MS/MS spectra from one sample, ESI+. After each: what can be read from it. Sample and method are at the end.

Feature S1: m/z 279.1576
{95.0852 <14> C7H11+; 109.1003 <11> C8H13+; 123.1175 <9>; 136.0583 <9>; 144.9267 <10>; 149.0225 <100> C8H5O3+; 201.0439 <18>; 219.0526 <9>; 242.1179 <8>; 261.2169 <10>}
-> Likely formula C16H22O4 ([M+H]+, ion C16H23O4+). Class: Benzene and substituted derivatives. This scan alone may not settle the call. Confidence 0.93. tR 15 s.
Possible structures for C16H22O4 [M+H]+ (probability): Dibutyl phthalate, CCCCOC(=O)c1ccccc1C(=O)OCCCC: 30%; Diisobutyl phthalate, CC(C)COC(=O)c1ccccc1C(=O)OCC(C)C: 5%; something else: 65%

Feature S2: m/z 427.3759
{99.0696 <3>; 101.0592 <45> C5H9O2+; 111.0435 <100> C6H7O2+; 129.0540 <68> C6H9O3+; 147.0648 <4> C6H11O4+; 151.1518 <4>; 269.2058 <4>; 273.0854 <3>; 396.6777 <3>; 399.1533 <3>}
-> Likely formula C26H50O4 ([M+H]+, ion C26H51O4+). Confidence 0.99. tR 24 s.
Possible structures for C26H50O4 [M+H]+ (probability): bis(8-methylnonyl) hexanedioate, CC(C)CCCCCCCOC(=O)CCCCC(=O)OCCCCCCCC(C)C: 21%; didecyl hexanedioate, CCCCCCCCCCOC(=O)CCCCC(=O)OCCCCCCCCCC: 8%; bis(5-methyl-2-propan-2-ylhexyl) hexanedioate, CC(C)CCC(COC(=O)CCCCC(=O)OCC(CCC(C)C)C(C)C)C(C)C: 3%; something else: 68%

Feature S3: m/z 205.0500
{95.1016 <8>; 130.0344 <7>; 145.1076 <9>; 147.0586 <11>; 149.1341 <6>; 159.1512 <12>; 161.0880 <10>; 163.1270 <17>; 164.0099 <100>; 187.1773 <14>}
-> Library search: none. No confident formula. tR 36 s.

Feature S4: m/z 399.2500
{98.9835 <8> H4O4P+; 101.0593 <19> C5H9O2+; 101.0957 <15> C6H13O+; 111.0434 <45> C6H7O2+; 129.0538 <34> C6H9O3+; 143.0099 <15> C2H8O5P+; 199.0716 <100> C6H16O5P+; 255.1923 <9>; 299.1597 <26> C12H28O6P+; 357.9279 <15>}
-> [M+H]+ of C18H39O7P; probably Tri(butoxyethyl)phosphate, CCCCOCCOP(=O)(OCCOCCCC)OCCOCCCC or a near isomer. Confidence 0.84. tR 41 s.
Possible structures for C18H39O7P [M+H]+ (probability): Tri(butoxyethyl)phosphate, CCCCOCCOP(=O)(OCCOCCCC)OCCOCCCC: 42%; something else: 58%

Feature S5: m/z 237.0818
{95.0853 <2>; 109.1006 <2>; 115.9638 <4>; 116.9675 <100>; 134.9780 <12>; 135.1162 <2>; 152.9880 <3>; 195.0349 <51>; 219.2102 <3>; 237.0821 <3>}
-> Likely calcium adduct ion: CaC8H21O3S+. Confidence 0.93. tR 64 s.

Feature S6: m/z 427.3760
{96.9249 <3>; 101.0591 <48> C5H9O2+; 111.0434 <100> C6H7O2+; 122.1453 <4>; 127.1697 <3>; 129.0538 <60> C6H9O3+; 142.0566 <3>; 213.1779 <4>; 342.2095 <3>; 356.9428 <4>}
-> Likely formula C26H50O4 ([M+H]+, ion C26H51O4+). Class: Fatty Acyls. Confidence 0.99. tR 88 s.
Possible structures for C26H50O4 [M+H]+ (probability): bis(8-methylnonyl) hexanedioate, CC(C)CCCCCCCOC(=O)CCCCC(=O)OCCCCCCCC(C)C: 21%; didecyl hexanedioate, CCCCCCCCCCOC(=O)CCCCC(=O)OCCCCCCCCCC: 8%; bis(5-methyl-2-propan-2-ylhexyl) hexanedioate, CC(C)CCC(COC(=O)CCCCC(=O)OCC(CCC(C)C)C(C)C)C(C)C: 3%; something else: 68%

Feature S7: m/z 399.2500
{98.9835 <6> H4O4P+; 101.0591 <23> C5H9O2+; 101.0955 <14> C6H13O+; 111.0435 <41> C6H7O2+; 129.0538 <35> C6H9O3+; 143.0099 <12> C2H8O5P+; 199.0716 <100> C6H16O5P+; 255.1952 <6> C15H27O3+; 299.1604 <23> C12H28O6P+; 357.9287 <12>}
-> [M+H]+ of C18H39O7P; probably Tri(butoxyethyl)phosphate, CCCCOCCOP(=O)(OCCOCCCC)OCCOCCCC or a near isomer. Class: Organic phosphoric acids and derivatives. Confidence 0.86. tR 105 s.
Possible structures for C18H39O7P [M+H]+ (probability): Tri(butoxyethyl)phosphate, CCCCOCCOP(=O)(OCCOCCCC)OCCOCCCC: 43%; something else: 57%

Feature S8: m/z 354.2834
{103.0749 <100> C5H11O2+; 119.0696 <6> C5H11O3+; 145.1178 <2>; 163.1322 <7> C8H19O3+; 174.2139 <1>; 177.2088 <1>; 193.8149 <1>; 266.9954 <2>; 285.0081 <15>; 305.0353 <1>}
-> Ion formula probably C17H40NO6+. Confidence 0.68. tR 117 s.
Possible structures for C17H36O6 [M+NH4]+ (probability): CCCCOCCOCCOCOCCOCCOCCCC: 50%; something else: 50%

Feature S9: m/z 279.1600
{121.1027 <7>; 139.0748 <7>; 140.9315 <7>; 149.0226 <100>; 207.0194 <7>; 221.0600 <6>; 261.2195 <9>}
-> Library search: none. Tentative formulas, best first: C13H27O4S+ (49% of fragment height). tR 143 s.

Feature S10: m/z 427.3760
{101.0592 <45> C5H9O2+; 111.0435 <100> C6H7O2+; 123.1626 <3>; 129.0539 <70> C6H9O3+; 147.0641 <7> C6H11O4+; 152.1848 <4>; 269.2096 <5> C16H29O3+; 288.9733 <4>; 294.8407 <4>; 332.8310 <4>}
-> Likely formula C26H50O4 ([M+H]+, ion C26H51O4+). Confidence 0.99. tR 154 s.
Possible structures for C26H50O4 [M+H]+ (probability): bis(8-methylnonyl) hexanedioate, CC(C)CCCCCCCOC(=O)CCCCC(=O)OCCCCCCCC(C)C: 21%; didecyl hexanedioate, CCCCCCCCCCOC(=O)CCCCC(=O)OCCCCCCCCCC: 8%; bis(5-methyl-2-propan-2-ylhexyl) hexanedioate, CC(C)CCC(COC(=O)CCCCC(=O)OCC(CCC(C)C)C(C)C)C(C)C: 3%; something else: 68%

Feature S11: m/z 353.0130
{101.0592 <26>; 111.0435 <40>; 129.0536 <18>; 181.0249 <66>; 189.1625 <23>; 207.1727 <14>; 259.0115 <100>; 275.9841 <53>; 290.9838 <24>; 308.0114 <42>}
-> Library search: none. No confident formula. By mass alone: 111.0435 C6H7O2+, 101.0592 C5H9O2+. tR 163 s.

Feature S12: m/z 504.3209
{319.1070 <7> C17H20O4P+; 375.1702 <100> C21H28O4P+; 431.2324 <63> C25H36O4P+; 487.2945 <17> C29H44O4P+}
-> Ion formula probably C29H47NO4P+. Confidence 0.59. tR 173 s.
Possible structures for C29H43O4P [M+NH4]+ (probability): CC(C)(C)c1cc2c(c(C(C)(C)C)c1)OP(=O)(O)Oc1c(cc(C(C)(C)C)cc1C(C)(C)C)C2: 29%; something else: 71%

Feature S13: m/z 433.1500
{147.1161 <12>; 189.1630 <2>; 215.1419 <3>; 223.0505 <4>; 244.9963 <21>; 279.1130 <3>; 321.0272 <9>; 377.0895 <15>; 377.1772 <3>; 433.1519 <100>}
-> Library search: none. No confident formula. Precursor loses C4H8 to 377.0895. By mass alone: 147.1161 C11H15+. tR 174 s.

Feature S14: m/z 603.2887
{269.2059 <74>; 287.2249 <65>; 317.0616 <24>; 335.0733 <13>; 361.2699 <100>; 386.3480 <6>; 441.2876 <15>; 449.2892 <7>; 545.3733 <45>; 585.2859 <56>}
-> Ion formula probably C29H48O11P+. This scan alone may not settle the call. tR 180 s.

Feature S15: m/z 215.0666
{97.0045 <100> CH6O3P+; 101.0593 <24> C5H9O2+; 102.0003 <2>; 119.0697 <41> C5H11O3+; 137.0802 <9>; 165.0301 <7> C5H10O4P+; 215.0703 <11>}
-> Ion formula probably C6H16O6P+. Confidence 0.68. tR 193 s.

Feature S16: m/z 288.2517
{106.0858 <100> C4H12NO2+; 178.0699 <2>; 227.1993 <40> C14H27O2+; 270.2414 <5> C16H32NO2+; 288.2516 <30> C16H34NO3+ precursor}
-> [M+H]+ of C16H33NO3; probably Lauryl diethanolamide, CCCCCCCCCCCC(=O)N(CCO)CCO or a near isomer. Confidence 0.83. tR 196 s.
Possible structures for C16H33NO3 [M+H]+ (probability): Lauryl diethanolamide, CCCCCCCCCCCC(=O)N(CCO)CCO: 43%; something else: 57%

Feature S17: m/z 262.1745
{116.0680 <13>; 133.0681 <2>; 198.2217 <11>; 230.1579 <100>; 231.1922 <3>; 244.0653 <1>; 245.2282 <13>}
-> Ion formula probably C11H24N3O4+. This scan alone may not settle the call. Much of the strong signal is not assigned to this ion. tR 201 s.

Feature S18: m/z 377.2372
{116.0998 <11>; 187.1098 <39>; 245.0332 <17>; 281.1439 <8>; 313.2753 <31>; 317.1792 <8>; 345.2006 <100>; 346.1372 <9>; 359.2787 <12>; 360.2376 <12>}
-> Ion formula probably C16H33N4O6+. This scan alone may not settle the call. tR 201 s.

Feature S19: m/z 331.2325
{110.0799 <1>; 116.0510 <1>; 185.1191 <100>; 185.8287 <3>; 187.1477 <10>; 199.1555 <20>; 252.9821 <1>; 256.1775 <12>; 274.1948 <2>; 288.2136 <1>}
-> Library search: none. Tentative formulas, best first: C15H31N4O4+ (77% of fragment height). tR 219 s.

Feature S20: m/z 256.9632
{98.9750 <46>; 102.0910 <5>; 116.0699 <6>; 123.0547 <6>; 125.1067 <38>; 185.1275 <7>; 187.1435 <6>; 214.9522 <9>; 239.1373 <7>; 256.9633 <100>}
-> Likely inorganic or metal-containing ion. This scan alone may not settle the call. Confidence 0.78. tR 219 s.

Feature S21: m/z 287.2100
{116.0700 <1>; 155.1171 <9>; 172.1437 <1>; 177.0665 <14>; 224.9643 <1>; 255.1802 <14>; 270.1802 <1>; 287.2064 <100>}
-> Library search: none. No confident formula. By mass alone: 155.1171 C8H15N2O+. tR 224 s.

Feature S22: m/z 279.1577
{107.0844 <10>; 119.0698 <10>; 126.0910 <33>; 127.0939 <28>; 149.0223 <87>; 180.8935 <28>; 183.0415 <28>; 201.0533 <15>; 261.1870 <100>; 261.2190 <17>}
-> Composition C16H23O4+; not identified further. This scan alone may not settle the call. tR 227 s.

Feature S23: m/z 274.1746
{116.1173 <3>; 128.0190 <32>; 130.0327 <2>; 147.0348 <13>; 173.0911 <100> C7H13N2O3+; 185.1254 <3>; 199.0793 <4>; 231.0776 <8>; 242.1346 <21>; 257.2150 <2>}
-> Ion formula probably C12H24N3O4+. This scan alone may not settle the call. Confidence 0.79. tR 234 s.

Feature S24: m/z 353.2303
{93.0694 <42> C7H9+; 101.0595 <54> C5H9O2+; 111.0435 <100> C6H7O2+; 127.0151 <74>; 129.0538 <33> C6H9O3+; 189.1622 <50> C14H21+; 207.1735 <36> C14H23O+; 227.0663 <37>; 317.2086 <20> C20H29O3+; 321.1885 <38>}
-> Ion formula probably C20H33O5+. Confidence 0.69. tR 235 s.

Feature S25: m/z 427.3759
{90.9610 <5>; 99.0126 <5>; 101.0592 <81> C5H9O2+; 107.9529 <4>; 111.0435 <100> C6H7O2+; 121.9631 <5>; 129.0539 <49> C6H9O3+; 147.0643 <6> C6H11O4+; 164.9195 <12>; 371.0598 <4>}
-> Likely formula C26H50O4 ([M+H]+, ion C26H51O4+). Class: Fatty Acyls. Confidence 0.98. tR 256 s.
Possible structures for C26H50O4 [M+H]+ (probability): bis(8-methylnonyl) hexanedioate, CC(C)CCCCCCCOC(=O)CCCCC(=O)OCCCCCCCC(C)C: 21%; didecyl hexanedioate, CCCCCCCCCCOC(=O)CCCCC(=O)OCCCCCCCCCC: 8%; bis(5-methyl-2-propan-2-ylhexyl) hexanedioate, CC(C)CCC(COC(=O)CCCCC(=O)OCC(CCC(C)C)C(C)C)C(C)C: 3%; something else: 68%

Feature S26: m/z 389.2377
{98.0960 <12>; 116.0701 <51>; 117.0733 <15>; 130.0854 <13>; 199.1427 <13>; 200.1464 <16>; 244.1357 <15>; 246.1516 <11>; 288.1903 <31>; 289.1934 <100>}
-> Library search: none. No confident formula. By mass alone: 116.0701 C5H10NO2+, 98.0960 C6H12N+. tR 263 s.

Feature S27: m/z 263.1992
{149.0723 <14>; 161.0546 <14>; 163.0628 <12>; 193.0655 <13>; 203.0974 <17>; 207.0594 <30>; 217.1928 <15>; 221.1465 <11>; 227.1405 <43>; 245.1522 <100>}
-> Composition C17H27O2+; not identified further. This scan alone may not settle the call. Much of the strong signal is not assigned to this ion. tR 302 s.

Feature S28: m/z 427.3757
{101.0592 <49> C5H9O2+; 106.1028 <4>; 111.0435 <100> C6H7O2+; 129.0541 <67> C6H9O3+; 147.0641 <7> C6H11O4+; 164.9203 <8>; 269.2092 <7> C16H29O3+; 291.2606 <3>; 309.8088 <3>; 410.3705 <4>}
-> Likely formula C26H50O4 ([M+H]+, ion C26H51O4+). Confidence 0.99. tR 318 s.
Possible structures for C26H50O4 [M+H]+ (probability): bis(8-methylnonyl) hexanedioate, CC(C)CCCCCCCOC(=O)CCCCC(=O)OCCCCCCCC(C)C: 21%; didecyl hexanedioate, CCCCCCCCCCOC(=O)CCCCC(=O)OCCCCCCCCCC: 8%; bis(5-methyl-2-propan-2-ylhexyl) hexanedioate, CC(C)CCC(COC(=O)CCCCC(=O)OCC(CCC(C)C)C(C)C)C(C)C: 3%; something else: 68%

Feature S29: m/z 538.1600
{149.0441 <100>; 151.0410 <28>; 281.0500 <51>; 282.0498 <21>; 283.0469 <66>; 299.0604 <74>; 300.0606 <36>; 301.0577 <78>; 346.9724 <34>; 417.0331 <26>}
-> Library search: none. No confident formula. tR 320 s.

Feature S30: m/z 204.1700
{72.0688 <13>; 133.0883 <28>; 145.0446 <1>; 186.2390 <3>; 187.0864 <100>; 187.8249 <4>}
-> Composition C9H22N3O2+; not identified further. This scan alone may not settle the call. Much of the strong signal is not assigned to this ion. tR 337 s.

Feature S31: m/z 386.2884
{95.0852 <11> C7H11+; 103.0385 <6> C4H7O3+; 109.1007 <13> C8H13+; 123.1160 <5> C9H15+; 144.1011 <12> C7H14NO2+; 145.0487 <21> C6H9O4+; 165.1626 <9> C12H21+; 183.1728 <5> C12H23O+; 189.1624 <8> C14H21+; 386.2878 <100> C21H40NO5+ precursor}
-> Likely the lipid CAR 14:1;O (C21H39NO5, [M+H]+). Confidence 0.83. tR 384 s.

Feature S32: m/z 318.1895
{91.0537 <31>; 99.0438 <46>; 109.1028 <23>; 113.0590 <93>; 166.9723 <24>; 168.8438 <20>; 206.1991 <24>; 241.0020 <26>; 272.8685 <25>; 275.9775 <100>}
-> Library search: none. No confident formula. By mass alone: 99.0438 C5H7O2+, 91.0537 C7H7+. Commonly read as 91.0537 (benzyl or tropylium), though other structures fit. tR 396 s.

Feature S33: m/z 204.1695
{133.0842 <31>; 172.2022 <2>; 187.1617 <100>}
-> Composition C9H22N3O2+; not identified further. This scan alone may not settle the call. Much of the strong signal is not assigned to this ion. tR 402 s.

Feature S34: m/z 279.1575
{95.0851 <34> C7H11+; 109.1007 <24> C8H13+; 123.1161 <21> C9H15+; 135.1162 <20> C10H15+; 137.1322 <14> C10H17+; 149.0225 <100> C8H5O3+; 151.1107 <56> C10H15O+; 163.1108 <65> C11H15O+; 233.1882 <13>; 261.1828 <22>}
-> Likely formula C16H22O4 ([M+H]+, ion C16H23O4+). This scan alone may not settle the call. Confidence 0.82. tR 414 s.

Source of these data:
Source: Mus musculus
MS platform: LTQ Orbitrap Velos
Run details: material: lung; method: lipidomics LC-MS/MS positive mode, LTQ Orbitrap Velos; time: 2 days
Title: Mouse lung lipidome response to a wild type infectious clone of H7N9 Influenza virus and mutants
